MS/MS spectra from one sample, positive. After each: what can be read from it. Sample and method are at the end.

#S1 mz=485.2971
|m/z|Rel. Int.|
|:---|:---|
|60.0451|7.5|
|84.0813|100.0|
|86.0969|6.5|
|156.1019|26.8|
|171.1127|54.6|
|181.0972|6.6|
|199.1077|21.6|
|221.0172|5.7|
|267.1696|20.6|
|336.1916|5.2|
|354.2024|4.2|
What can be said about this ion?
By mass alone: 171.1127 C8H15N2O2+, 156.1019 C8H14NO2+, 86.0969 C5H12N+, 84.0813 C5H10N+. Possible markers: 84.0813 (lysine or pipecolate immonium). RT = 341 s

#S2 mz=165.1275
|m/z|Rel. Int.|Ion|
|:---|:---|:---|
|59.0501|4.6|C3H7O+ (C8H10 lost)|
|67.0550|6.3|C5H7+ (C6H10O lost)|
|79.0553|8.3|C6H7+ (C5H10O lost)|
|81.0703|12.2|C6H9+ (C5H8O lost)|
|82.9427|6.7||
|91.0552|7.4|C7H7+ (C4H10O lost)|
|93.0707|9.4|C7H9+ (C4H8O lost)|
|95.0495|22.2|C6H7O+ (C5H10 lost)|
|95.0858|15.6|C7H11+ (C4H6O lost)|
|105.0701|21.8|C8H9+ (C3H8O lost)|
|107.0858|100.0|C8H11+ (C3H6O lost)|
|109.0653|13.6|C7H9O+ (C4H8 lost)|
|109.1018|8.1|C8H13+ (C3H4O lost)|
|116.9667|5.5||
|118.9638|10.6||
|119.0855|13.2|C9H11+ (C2H6O lost)|
|121.1012|39.7|C9H13+ (C2H4O lost)|
|123.0805|22.3|C8H11O+ (C3H6 lost)|
|123.1169|15.8|C9H15+ (C2H2O lost)|
|137.0791|18.2||
|137.0959|17.6|C9H13O+ (C2H4 lost)|
|141.9788|31.7||
|147.0805|5.9||
|147.1169|35.4|C11H15+ (H2O lost)|
|165.1272|54.7|C11H17O+ (precursor)|
Best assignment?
Ion C11H17O+, likely [M+H]+ of C11H16O; structure open. Class: Organooxygen compounds. RT = 340 s.
Ranked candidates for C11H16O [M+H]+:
bicyclo[5.3.1]undec-7-en-2-one, O=C1CCCCC2=CCCC1C2 0.10
something else 0.90

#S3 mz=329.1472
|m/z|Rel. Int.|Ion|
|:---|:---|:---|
|69.8900|2.4||
|81.0346|2.5|C5H5O+|
|123.0812|2.4|C8H11O+|
|126.0744|2.4||
|132.0426|6.4|C6H7NNaO+ (C10H15NO3 lost)|
|134.1018|2.7||
|141.0187|2.2|C6H5O4+ (C10H17N2Na lost)|
|191.0551|16.0|C8H10NNaO3+•|
|194.2081|2.3||
|204.0642|3.2|C9H11NNaO3+ (C7H11NO lost)|
|263.8472|2.1||
|291.1836|2.8||
|329.1469|100.0|C16H22N2NaO4+ (precursor)|
Which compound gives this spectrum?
Ion C16H22N2NaO4+, likely [M+Na]+ of C16H22N2O4; structure open. RT = 340 s

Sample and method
Sample origin: Nostoc punctiforme PCC 73102
Acquired on: Q Exactive HF
Preparation in this study: Supernatant SPE or methanol-water (4:1) cell pellet extraction; Kinetex C18 micro-flow column, positive ESI, data-dependent MS/MS on Q Exactive HF.
Material: culture supernatant (SPE)
Extract: solid-phase extraction of supernatant
Method: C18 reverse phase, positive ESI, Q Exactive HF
Study: Native metabolomics cyanobacteria protease screen
MassIVE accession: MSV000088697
